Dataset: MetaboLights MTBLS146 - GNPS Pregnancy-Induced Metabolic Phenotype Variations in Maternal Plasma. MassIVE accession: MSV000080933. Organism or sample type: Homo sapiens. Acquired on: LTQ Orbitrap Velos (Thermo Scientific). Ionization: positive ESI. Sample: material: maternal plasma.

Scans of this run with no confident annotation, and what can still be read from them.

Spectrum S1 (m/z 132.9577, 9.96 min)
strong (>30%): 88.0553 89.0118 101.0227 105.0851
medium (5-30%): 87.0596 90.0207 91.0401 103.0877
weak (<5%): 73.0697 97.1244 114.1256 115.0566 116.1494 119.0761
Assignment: Likely inorganic or metal-containing ion. This scan alone may not settle the call. Confidence 0.78.

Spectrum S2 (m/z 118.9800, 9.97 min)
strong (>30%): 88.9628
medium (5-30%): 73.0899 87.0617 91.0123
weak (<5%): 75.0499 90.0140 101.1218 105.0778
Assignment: Likely inorganic or metal-containing ion. This scan alone may not settle the call. Confidence 0.78.

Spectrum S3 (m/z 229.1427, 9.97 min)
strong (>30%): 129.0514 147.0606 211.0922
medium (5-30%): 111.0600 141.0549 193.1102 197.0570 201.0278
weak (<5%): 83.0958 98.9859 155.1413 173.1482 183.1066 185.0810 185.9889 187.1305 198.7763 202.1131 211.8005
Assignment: The ion is C12H21O4+. This scan alone may not settle the call. Some main peaks are unassigned, so the spectrum may be mixed.

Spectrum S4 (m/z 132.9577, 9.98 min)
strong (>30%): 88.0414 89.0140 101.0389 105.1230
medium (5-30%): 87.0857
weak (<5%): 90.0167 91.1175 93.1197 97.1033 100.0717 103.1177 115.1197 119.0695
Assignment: Likely inorganic or metal-containing ion. This scan alone may not settle the call. Confidence 0.78.

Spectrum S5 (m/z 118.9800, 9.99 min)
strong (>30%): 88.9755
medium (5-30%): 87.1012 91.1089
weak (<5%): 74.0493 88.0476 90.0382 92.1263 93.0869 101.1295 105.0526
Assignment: Likely inorganic or metal-containing ion. This scan alone may not settle the call. Confidence 0.78.

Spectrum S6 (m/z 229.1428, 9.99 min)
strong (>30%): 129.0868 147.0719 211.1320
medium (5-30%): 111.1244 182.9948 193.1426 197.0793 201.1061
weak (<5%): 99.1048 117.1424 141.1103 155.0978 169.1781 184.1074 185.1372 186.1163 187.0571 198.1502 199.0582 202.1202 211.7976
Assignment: Ion formula probably C12H21O4+. This scan alone may not settle the call.

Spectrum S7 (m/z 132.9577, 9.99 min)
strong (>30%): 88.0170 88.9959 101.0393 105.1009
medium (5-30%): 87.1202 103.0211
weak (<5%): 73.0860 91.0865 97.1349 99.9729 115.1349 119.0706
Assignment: Likely inorganic or metal-containing ion. This scan alone may not settle the call. Confidence 0.78.

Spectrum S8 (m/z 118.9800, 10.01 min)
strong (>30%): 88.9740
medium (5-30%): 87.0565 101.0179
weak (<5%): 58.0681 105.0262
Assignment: Likely inorganic or metal-containing ion. This scan alone may not settle the call. Confidence 0.78.

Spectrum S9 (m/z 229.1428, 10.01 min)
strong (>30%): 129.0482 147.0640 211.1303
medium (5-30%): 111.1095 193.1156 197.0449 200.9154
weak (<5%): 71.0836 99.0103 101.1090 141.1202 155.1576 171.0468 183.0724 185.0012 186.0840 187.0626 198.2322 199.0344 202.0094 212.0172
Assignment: Ion formula probably C12H21O4+. This scan alone may not settle the call.

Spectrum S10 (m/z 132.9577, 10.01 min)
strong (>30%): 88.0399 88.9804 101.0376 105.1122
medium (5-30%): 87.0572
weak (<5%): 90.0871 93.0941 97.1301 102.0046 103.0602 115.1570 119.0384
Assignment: Likely inorganic or metal-containing ion. This scan alone may not settle the call. Confidence 0.67.

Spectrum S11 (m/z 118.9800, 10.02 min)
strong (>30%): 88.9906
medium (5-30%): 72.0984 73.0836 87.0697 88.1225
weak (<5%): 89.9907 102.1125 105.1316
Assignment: Likely inorganic or metal-containing ion. This scan alone may not settle the call. Confidence 0.78.

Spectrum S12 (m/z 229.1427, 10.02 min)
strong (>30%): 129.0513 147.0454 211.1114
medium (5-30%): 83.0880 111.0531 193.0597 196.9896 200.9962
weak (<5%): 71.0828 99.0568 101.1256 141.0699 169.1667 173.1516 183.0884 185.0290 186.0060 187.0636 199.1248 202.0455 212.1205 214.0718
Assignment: Ion formula probably C12H21O4+. This scan alone may not settle the call. Some main peaks are unassigned, so the spectrum may be mixed.

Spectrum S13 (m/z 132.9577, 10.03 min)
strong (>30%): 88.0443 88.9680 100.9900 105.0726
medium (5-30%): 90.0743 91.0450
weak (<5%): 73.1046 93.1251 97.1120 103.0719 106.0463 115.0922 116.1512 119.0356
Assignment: Likely inorganic or metal-containing ion. Confidence 0.80.

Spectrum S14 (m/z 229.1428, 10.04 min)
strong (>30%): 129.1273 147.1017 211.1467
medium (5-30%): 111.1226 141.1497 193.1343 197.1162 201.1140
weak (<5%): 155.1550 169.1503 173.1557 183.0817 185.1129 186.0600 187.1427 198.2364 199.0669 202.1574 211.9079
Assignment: Ion formula probably C12H21O4+. This scan alone may not settle the call. Some main peaks are unassigned, so the spectrum may be mixed.

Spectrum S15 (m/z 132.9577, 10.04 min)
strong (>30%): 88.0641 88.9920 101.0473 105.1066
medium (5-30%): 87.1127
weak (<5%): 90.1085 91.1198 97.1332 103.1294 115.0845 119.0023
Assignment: Likely inorganic or metal-containing ion. This scan alone may not settle the call. Confidence 0.70.

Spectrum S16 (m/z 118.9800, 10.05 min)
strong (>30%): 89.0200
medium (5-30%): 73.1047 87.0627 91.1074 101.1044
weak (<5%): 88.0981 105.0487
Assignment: Likely inorganic or metal-containing ion. This scan alone may not settle the call. Confidence 0.78.
